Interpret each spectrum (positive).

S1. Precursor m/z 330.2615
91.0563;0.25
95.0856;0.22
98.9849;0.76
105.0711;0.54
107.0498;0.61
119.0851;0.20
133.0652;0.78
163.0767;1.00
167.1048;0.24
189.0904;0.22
Best ion formula, uncertain: C18H36NO4+. It comes off at 332 s.
Peak formulas, by exact mass: 163.0767: C10H11O2+ | 133.0652: C9H9O+ | 119.0851: C9H11+ | 107.0498: C7H7O+ | 105.0711: C8H9+ | 95.0856: C7H11+

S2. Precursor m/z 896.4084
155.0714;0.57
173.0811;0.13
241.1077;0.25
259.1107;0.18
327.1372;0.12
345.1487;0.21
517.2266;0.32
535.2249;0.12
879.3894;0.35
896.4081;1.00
[M+NH4]+ of C40H62O21; best candidate, uncertain: CC(O)CC(=O)OC(C)CC(=O)OC(C)CC(=O)OC(C)CC(=O)OC(C)CC(=O)OC(C)CC(=O)OC(C)CC(=O)OC(C)CC(=O)OC(C)CC(=O)OC(C)CC(=O)O. This scan alone may not settle the call. It comes off at 339 s.
Peak formulas, by exact mass: 896.4081: C40H66NO21+ (precursor) | 879.3894: C40H63O21+ (loss of NH3) | 535.2249: C20H39O16+ | 517.2266: C24H37O12+ | 345.1487: C23H21O3+ | 327.1372: C23H19O2+ | 259.1107: C19H15O+ | 241.1077: C12H17O5+ | 173.0811: C8H13O4+ | 155.0714: C8H11O3+
Candidates for C40H62O21 [M+NH4]+, with the chance of each: CC(O)CC(=O)OC(C)CC(=O)OC(C)CC(=O)OC(C)CC(=O)OC(C)CC(=O)OC(C)CC(=O)OC(C)CC(=O)OC(C)CC(=O)OC(C)CC(=O)OC(C)CC(=O)O 0.67 | other 0.33

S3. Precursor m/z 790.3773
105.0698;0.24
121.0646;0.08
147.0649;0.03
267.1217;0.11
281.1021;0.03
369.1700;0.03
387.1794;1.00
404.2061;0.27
C44H56NO12+; most likely C22H26O6 as [2M+NH4]+. No structure assigned. This ion alone may not settle the call. It comes off at 324 s.
Peak formulas, by exact mass: 404.2061: C22H30NO6+ | 387.1794: C22H27O6+ | 267.1217: C14H19O5+ | 121.0646: C8H9O+ | 105.0698: C8H9+

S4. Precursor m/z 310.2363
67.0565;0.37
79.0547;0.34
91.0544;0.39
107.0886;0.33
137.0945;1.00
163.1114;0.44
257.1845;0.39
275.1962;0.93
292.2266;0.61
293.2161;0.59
The ion is C18H32NO3+. This scan alone may not settle the call. It comes off at 334 s.
Peak formulas, by exact mass: 292.2266: C18H30NO2+ (loss of H2O) | 163.1114: C11H15O+ | 137.0945: C9H13O+ | 91.0544: C7H7+ | 79.0547: C6H7+

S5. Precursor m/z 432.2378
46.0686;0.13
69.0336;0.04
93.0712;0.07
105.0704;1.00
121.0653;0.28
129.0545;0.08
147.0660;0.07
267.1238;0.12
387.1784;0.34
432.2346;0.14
Best ion formula, uncertain: C24H34NO6+. It comes off at 325 s.
Peak formulas, by exact mass: 432.2346: C24H34NO6+ (precursor) | 387.1784: C22H27O6+ (loss of C2H7N) | 267.1238: C14H19O5+ | 147.0660: C6H11O4+ | 129.0545: C6H9O3+ | 121.0653: C8H9O+ | 105.0704: C8H9+ | 93.0712: C7H9+

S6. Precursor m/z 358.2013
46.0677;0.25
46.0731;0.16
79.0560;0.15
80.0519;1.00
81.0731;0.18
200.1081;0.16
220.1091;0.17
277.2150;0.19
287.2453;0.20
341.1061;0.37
Best ion formula, uncertain: C21H28NO4+. This scan alone may not settle the call. Much of the strong signal is not assigned to this ion. It comes off at 331 s.

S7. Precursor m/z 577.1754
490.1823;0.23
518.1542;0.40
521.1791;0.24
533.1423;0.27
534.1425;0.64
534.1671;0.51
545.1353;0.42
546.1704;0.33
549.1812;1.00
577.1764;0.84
Mass differences fit CO to 549.1812, HNCO to 534.1671. No confident formula. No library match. It comes off at 335 s.

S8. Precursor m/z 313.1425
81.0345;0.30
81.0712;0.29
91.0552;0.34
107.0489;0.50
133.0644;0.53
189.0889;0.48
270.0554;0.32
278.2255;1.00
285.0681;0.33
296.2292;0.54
Best ion formula, uncertain: C19H21O4+. It comes off at 334 s.
Peak formulas, by exact mass: 133.0644: C9H9O+ | 107.0489: C7H7O+ | 91.0552: C7H7+ | 81.0712: C6H9+ | 81.0345: C5H5O+

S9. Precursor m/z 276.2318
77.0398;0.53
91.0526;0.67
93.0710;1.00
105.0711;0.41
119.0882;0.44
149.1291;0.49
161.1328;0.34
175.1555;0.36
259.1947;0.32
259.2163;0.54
The ion is C18H30NO+. This ion alone may not settle the call. It comes off at 337 s.

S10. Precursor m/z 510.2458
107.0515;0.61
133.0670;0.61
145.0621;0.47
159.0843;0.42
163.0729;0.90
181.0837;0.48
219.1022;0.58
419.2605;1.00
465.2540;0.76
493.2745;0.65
The ion is C29H36NO7+. This scan alone may not settle the call. Much of the strong signal is not assigned to this ion. It comes off at 334 s.

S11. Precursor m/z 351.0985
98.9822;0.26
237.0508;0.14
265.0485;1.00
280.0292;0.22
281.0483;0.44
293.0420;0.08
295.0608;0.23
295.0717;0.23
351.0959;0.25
Candidate ion formulas, none certain: C19H15N2O5+ 0.15. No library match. It comes off at 334 s.

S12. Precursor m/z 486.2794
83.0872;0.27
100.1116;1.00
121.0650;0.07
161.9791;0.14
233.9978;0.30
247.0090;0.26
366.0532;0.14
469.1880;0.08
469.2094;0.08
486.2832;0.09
Low-mass fragments fit 100.1116 C6H14N+, 83.0872 C6H11+. No confident formula. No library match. It comes off at 329 s.

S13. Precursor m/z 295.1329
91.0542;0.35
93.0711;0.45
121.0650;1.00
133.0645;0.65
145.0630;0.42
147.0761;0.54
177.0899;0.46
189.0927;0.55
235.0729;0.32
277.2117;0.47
Best ion formula, uncertain: C19H19O3+. This scan alone may not settle the call. It comes off at 336 s.
Peak formulas, by exact mass: 235.0729: C16H11O2+ (loss of C3H8O) | 189.0927: C12H13O2+ | 177.0899: C11H13O2+ | 133.0645: C9H9O+ | 121.0650: C8H9O+ | 93.0711: C7H9+ | 91.0542: C7H7+

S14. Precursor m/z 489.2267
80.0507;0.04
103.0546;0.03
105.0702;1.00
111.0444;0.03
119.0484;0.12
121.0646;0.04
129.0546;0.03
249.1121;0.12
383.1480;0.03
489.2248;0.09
Low-mass fragments fit 105.0702 C8H9+. Candidate ion formulas, none certain: C30H33O6+ 0.41. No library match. It comes off at 326 s.

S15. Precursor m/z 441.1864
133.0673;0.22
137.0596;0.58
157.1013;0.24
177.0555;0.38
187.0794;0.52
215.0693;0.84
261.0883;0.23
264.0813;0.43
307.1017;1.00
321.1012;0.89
Best ion formula, uncertain: C25H29O7+. This scan alone may not settle the call. It comes off at 331 s.

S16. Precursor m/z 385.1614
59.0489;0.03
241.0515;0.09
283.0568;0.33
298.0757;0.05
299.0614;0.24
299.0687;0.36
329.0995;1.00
Best ion formula, uncertain: C20H26NaO6+. It comes off at 339 s.
Peak formulas, by exact mass: 329.0995: C16H18NaO6+ (loss of C4H8) | 283.0568: C14H12NaO5+

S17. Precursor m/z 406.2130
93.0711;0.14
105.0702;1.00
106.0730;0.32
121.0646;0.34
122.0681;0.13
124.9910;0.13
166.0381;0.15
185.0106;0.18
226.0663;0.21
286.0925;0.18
C22H30NO6+; most likely C22H26O6 as [M+NH4]+. No structure assigned. The selected precursor is its M+2 isotope peak. It comes off at 325 s.

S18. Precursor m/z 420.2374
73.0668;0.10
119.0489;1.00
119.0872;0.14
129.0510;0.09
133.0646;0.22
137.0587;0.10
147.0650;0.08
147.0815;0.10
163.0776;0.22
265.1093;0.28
Best ion formula, uncertain: C23H34NO6+. It comes off at 339 s.
Peak formulas, by exact mass: 265.1093: C14H17O5+ | 147.0815: C10H11O+ | 147.0650: C6H11O4+ | 137.0587: C8H9O2+ | 133.0646: C9H9O+ | 119.0872: C9H11+ | 119.0489: C8H7O+

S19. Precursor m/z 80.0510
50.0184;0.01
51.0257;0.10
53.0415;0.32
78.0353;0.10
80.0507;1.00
The ion is C5H6N+. It comes off at 334 s.

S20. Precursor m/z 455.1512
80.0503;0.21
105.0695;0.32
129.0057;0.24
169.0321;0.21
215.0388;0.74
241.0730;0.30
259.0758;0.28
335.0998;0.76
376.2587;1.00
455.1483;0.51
Low-mass fragments fit 80.0503 C5H6N+. No confident formula. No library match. It comes off at 329 s.

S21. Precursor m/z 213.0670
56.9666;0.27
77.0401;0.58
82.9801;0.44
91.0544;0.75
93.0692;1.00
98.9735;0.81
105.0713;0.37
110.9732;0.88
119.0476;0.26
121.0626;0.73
No confident formula. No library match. It comes off at 325 s.

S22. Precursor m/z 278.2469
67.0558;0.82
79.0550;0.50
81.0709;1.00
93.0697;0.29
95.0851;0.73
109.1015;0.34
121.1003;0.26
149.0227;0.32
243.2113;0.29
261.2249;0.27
Probably FA 18:3 amide, C18H31NO, as [M+H]+. It comes off at 330 s.
Peak formulas, by exact mass: 243.2113: C18H27+ (loss of H2O + NH3) | 121.1003: C9H13+ | 109.1015: C8H13+ | 95.0851: C7H11+ | 93.0697: C7H9+ | 81.0709: C6H9+ | 79.0550: C6H7+ | 67.0558: C5H7+

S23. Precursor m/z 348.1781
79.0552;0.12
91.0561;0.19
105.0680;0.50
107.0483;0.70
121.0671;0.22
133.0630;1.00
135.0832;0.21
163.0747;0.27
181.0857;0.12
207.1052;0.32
The ion is C19H26NO5+. This scan alone may not settle the call. Much of the strong signal is not assigned to this ion. It comes off at 330 s.

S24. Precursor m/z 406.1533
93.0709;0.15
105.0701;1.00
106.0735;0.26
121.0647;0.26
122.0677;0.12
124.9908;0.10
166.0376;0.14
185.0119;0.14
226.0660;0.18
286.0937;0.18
Low-mass fragments fit 105.0701 C8H9+, 93.0709 C7H9+. No confident formula. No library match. It comes off at 326 s.

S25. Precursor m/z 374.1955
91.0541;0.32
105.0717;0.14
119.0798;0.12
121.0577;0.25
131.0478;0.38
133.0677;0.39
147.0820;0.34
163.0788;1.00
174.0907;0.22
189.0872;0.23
Low-mass fragments fit 119.0798 C4H11N2O2+. No confident formula. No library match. It comes off at 336 s.

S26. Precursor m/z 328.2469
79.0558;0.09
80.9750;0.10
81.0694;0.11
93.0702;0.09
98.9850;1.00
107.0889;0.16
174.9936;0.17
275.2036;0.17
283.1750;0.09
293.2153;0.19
Best ion formula, uncertain: C18H34NO4+. This scan alone may not settle the call. Much of the strong signal is not assigned to this ion. It comes off at 332 s.

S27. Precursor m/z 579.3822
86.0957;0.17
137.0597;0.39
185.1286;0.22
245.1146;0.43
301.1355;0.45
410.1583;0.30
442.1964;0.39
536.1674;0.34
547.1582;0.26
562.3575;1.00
Mass differences fit NH3 to 562.3575. Low-mass fragments fit 86.0957 C5H12N+. Candidate ion formulas, none certain: C28H55N2O10+ 0.17. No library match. It comes off at 338 s.

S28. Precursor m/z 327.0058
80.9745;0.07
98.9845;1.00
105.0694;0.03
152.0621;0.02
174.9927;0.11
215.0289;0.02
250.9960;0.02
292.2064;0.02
Best ion formula, uncertain: C9H19Cl3O4P+. It comes off at 331 s.

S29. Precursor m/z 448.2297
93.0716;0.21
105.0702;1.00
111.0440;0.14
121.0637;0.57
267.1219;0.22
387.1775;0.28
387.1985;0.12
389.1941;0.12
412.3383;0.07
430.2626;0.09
Low-mass fragments fit 105.0702 C8H9+, 93.0716 C7H9+. No confident formula. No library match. It comes off at 330 s.

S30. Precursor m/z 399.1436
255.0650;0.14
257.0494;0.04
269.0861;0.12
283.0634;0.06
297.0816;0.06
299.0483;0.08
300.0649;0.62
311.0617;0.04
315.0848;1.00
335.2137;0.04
C22H23O7+; most likely C22H22O7 as [M+H]+. No structure assigned. It comes off at 334 s.
Peak formulas, by exact mass: 315.0848: C17H15O6+ (loss of C5H8O) | 255.0650: C15H11O4+

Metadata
Source given for the study: unidentified soil organisms
Instrument: TripleTOF 5600
Method: positive mode, TripleTOF 5600
Material: soil
Study: Nitrogen deposition soil samples
